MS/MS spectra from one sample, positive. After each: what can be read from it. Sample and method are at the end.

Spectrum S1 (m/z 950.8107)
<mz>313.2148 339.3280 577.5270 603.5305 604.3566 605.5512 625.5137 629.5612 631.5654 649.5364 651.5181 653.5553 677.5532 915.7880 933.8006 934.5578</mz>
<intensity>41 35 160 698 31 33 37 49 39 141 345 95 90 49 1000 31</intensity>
<ann>"C21H29O2+" "" "" "C39H71O4+" "" "" "" "C45H73O+" "" "C40H73O6+" "C42H69NO4+•" "" "" "" "" ""</ann>
What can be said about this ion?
Ion formula C61H108NO6+; adduct and structure open. Class: Glycerolipids. Estimated probability 1.00. RT 67.8 min.

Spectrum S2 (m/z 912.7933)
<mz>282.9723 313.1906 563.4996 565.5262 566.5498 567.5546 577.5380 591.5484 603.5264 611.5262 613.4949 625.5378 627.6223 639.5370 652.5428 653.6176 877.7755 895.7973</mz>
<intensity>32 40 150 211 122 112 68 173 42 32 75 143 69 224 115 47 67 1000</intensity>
<ann>"" "" "C36H67O4+" "" "C36H72NO3+" "" "" "C42H71O+" "" "" "" "C38H73O6+" "" "" "" "C45H81O2+" "" "C58H105NO5+•"</ann>
What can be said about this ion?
Best ion formula, uncertain: C58H106NO6+. Class: Glycerolipids. Estimated probability 0.83. RT 67.9 min.

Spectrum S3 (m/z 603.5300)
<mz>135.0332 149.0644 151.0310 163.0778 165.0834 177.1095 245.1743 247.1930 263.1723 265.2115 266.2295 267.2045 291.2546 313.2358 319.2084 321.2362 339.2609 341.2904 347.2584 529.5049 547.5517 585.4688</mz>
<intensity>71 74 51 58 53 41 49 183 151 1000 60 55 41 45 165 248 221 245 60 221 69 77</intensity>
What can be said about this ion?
Ion formula C39H71O4+; adduct and structure open. A better scan would help confirm this. Much of the strong signal is not assigned to this ion. RT 68.0 min.

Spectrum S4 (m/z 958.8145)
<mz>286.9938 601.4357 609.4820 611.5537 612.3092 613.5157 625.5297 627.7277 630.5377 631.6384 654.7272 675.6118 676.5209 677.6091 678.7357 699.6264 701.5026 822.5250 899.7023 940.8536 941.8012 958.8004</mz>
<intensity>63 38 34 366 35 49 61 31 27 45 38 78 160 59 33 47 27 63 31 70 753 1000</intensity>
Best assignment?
Best ion formula, uncertain: C56H113NO8P+. RT 68.0 min.

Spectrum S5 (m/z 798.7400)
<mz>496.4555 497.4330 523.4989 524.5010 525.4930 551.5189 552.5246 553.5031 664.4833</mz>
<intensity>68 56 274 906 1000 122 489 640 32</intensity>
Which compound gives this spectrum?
Best ion formula, uncertain: C49H98NO6+. The selected precursor is its M+2 isotope peak. RT 68.1 min.

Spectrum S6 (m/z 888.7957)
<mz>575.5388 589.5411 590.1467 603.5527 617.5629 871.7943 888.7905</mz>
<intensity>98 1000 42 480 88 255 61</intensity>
<ann>"C38H71O3+" "C38H71NO3+•" "" "C36H75O6+" "" "C56H105NO5+•" "C56H106NO6+ (precursor)"</ann>
Which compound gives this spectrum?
Best ion formula, uncertain: C56H106NO6+. Estimated probability 0.83. RT 68.1 min.

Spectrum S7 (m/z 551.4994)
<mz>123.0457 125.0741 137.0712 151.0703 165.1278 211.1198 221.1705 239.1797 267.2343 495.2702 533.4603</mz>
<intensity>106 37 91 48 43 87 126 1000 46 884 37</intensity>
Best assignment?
Ion formula C35H67O4+; adduct and structure open. A better scan would help confirm this. RT 68.1 min.

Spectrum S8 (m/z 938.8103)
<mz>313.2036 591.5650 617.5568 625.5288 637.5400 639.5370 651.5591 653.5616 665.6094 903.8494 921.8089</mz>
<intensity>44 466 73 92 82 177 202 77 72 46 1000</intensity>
<ann>"" "" "" "" "" "" "" "" "" "" "C60H107NO5+•"</ann>
Identity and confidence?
Best ion formula, uncertain: C60H108NO6+. Class: Glycerolipids. Estimated probability 0.84. RT 68.2 min.

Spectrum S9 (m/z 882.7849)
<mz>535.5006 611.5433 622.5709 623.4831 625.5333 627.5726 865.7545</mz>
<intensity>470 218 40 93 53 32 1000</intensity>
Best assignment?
Best ion formula, uncertain: C57H104NO5+. RT 68.2 min.

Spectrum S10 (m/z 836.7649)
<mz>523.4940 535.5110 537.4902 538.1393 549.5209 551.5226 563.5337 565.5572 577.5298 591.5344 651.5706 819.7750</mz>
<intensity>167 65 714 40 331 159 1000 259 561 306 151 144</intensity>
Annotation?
Best ion formula, uncertain: C52H102NO6+. A better scan would help confirm this. RT 68.3 min.

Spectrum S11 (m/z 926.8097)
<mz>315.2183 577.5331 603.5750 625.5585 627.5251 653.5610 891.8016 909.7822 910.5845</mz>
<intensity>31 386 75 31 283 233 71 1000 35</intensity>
<ann>"" "C41H69O+" "" "" "" "" "" "C59H105O6+ (NH3 lost)" ""</ann>
What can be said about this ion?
Likely formula C59H104O6 ([M+NH4]+, ion C59H108NO6+). Estimated probability 0.83. RT 68.3 min.

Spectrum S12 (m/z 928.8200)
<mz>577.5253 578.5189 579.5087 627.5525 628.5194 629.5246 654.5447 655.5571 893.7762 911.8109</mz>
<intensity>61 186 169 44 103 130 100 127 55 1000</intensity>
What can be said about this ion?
Best ion formula, uncertain: C59H108NO6+. The selected precursor is its M+2 isotope peak. RT 68.4 min.

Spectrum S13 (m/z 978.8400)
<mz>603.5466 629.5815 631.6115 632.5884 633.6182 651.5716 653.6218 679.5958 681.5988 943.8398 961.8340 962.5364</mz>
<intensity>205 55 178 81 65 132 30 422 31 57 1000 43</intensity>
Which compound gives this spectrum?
Best ion formula, uncertain: C63H112NO6+. Much of the strong signal is not assigned to this ion. RT 68.5 min.

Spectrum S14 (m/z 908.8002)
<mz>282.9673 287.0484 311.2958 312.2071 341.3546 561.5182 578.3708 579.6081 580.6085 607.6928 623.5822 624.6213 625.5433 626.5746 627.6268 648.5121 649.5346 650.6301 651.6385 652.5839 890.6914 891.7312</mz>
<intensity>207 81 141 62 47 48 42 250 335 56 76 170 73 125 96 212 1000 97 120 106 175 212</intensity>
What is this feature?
Best ion formula, uncertain: C59H106NO5+. A better scan would help confirm this. RT 68.5 min.

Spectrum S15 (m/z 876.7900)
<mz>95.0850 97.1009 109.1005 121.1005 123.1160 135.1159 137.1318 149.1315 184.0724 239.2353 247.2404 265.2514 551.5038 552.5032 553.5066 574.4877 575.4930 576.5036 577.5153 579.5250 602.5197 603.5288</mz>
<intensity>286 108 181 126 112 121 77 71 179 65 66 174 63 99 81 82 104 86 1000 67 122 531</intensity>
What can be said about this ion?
Best ion formula, uncertain: C55H104NO6+. RT 68.5 min.

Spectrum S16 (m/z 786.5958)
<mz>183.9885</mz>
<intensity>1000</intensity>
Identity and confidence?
Best ion formula, uncertain: C44H85NO8P+. RT 68.6 min.

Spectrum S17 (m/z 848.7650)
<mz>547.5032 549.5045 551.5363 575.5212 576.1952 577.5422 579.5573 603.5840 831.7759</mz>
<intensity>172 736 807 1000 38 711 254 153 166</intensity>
<ann>"C36H67O3+" "" "C36H71O3+" "C34H71O6+" "" "" "" "" ""</ann>
Annotation?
Best ion formula, uncertain: C53H102NO6+. A better scan would help confirm this. Estimated probability 0.77. RT 68.6 min.

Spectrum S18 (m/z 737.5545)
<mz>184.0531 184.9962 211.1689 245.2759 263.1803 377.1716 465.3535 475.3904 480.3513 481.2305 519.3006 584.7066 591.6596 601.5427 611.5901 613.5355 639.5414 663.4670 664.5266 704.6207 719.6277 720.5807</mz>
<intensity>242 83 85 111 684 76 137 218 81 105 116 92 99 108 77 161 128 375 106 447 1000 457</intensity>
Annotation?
Best ion formula, uncertain: C42H78N2O6P+. A better scan would help confirm this. RT 68.7 min.

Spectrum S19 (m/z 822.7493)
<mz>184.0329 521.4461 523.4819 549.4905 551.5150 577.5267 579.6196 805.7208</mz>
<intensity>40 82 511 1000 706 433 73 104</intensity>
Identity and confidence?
Ion formula C51H100NO6+; adduct and structure open. RT 68.7 min.

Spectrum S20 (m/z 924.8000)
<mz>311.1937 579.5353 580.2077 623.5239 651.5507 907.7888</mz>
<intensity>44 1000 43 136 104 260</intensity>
<ann>"" "C40H69NO+•" "" "" "C40H75O6+" ""</ann>
Best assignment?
Best ion formula, uncertain: C59H106NO6+. A better scan would help confirm this. Estimated probability 0.69. RT 68.8 min.

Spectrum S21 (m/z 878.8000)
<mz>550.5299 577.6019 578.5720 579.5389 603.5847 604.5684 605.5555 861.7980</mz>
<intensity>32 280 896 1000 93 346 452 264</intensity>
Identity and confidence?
Best ion formula, uncertain: C55H106NO6+. The selected precursor is its M+2 isotope peak. RT 68.8 min.

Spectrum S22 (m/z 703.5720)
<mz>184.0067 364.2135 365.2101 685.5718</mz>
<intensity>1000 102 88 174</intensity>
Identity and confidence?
Ranked ion formulas (unconfirmed): C39H80N2O6P+ (70% of fragment height). RT 68.9 min.

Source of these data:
Organism or sample type: Homo sapiens
Instrument: LTQ Orbitrap Velos
Preparation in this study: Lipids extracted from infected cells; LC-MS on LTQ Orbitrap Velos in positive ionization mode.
Dose: MOI 5
Material: cells
Time: 0 h post-infection
Method: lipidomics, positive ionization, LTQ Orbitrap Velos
Treatment: icSARS-CoV delta ORF6 mutant infection
Strain: 2B4
Study: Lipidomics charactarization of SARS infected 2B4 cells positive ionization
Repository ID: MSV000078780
